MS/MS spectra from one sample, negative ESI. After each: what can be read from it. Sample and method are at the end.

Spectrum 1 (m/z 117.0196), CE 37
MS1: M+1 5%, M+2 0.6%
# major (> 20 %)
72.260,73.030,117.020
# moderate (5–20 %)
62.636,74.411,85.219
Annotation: C4H5O4-; most likely C4H6O4 as [M-H]-. No structure assigned. A better scan would help confirm this. Retention 43.5 min.
Structure candidates for C4H6O4 [M-H]-, most likely first: Succinic acid, O=C(O)CCC(=O)O 0.39; 2-(2-hydroxyoxiran-2-yl)acetic acid, O=C(O)CC1(O)CO1 0.06; Methylmalonic acid, CC(C(=O)O)C(=O)O 0.05; not listed 0.50
Peak assignments: 73.030 C3H5O2-; 117.020 precursor

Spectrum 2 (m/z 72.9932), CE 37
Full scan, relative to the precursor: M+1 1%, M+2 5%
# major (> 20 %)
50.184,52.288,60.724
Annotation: The ion is C2HO3-. A better scan would help confirm this. Much of the strong signal is not assigned to this ion. Retention 43.2 min.

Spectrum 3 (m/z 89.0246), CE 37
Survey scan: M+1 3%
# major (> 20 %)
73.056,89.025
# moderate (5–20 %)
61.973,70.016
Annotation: The ion is C3H5O3-. Retention 43.5 min.

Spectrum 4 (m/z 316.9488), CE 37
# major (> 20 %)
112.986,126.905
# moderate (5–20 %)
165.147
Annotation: Likely inorganic or metal-containing ion. A better scan would help confirm this. The spectrum may be mixed. Retention 43.4 min.

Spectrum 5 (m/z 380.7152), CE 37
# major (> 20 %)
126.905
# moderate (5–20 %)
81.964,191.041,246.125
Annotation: Likely inorganic or metal-containing ion. Retention 43.2 min.

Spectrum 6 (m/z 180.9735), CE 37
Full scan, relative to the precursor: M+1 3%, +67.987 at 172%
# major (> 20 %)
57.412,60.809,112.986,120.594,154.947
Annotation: [M-H+HCOONa]- of C2HF3O2; best candidate, uncertain: Trifluoroacetic acid, O=C(O)C(F)(F)F. This ion alone may not settle the call. Retention 43.3 min.
Peak assignments: 112.986 C2F3O2-

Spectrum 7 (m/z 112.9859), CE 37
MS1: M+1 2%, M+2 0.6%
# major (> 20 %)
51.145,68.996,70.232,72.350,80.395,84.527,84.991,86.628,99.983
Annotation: [M-H]- of C2HF3O2; a weak lead is Trifluoroacetic acid, O=C(O)C(F)(F)F or something close to it. Much of the strong signal is not assigned to this ion. Retention 43.3 min.

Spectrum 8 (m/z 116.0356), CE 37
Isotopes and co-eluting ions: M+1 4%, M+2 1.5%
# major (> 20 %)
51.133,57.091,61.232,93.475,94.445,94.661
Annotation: The ion is C4H6NO3-. A better scan would help confirm this. Much of the strong signal is not assigned to this ion. Retention 43.4 min.

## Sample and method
Species: Mus musculus
MS platform: Thermo Q Exactive Plus Orbitrap
This injection: time: 60 min after glutamine; material: primary hepatocytes; genotype: GLS2 knockout; treatment: 5 mM glutamine resupply after glutamine-free medium; chromatography: Other; HILICpak VT50 2D column (150 mm x 2.0 mm, 5 µm particle size, Shodex, Japan)
Study: GLS2KO vs WT mouse hepatocytes
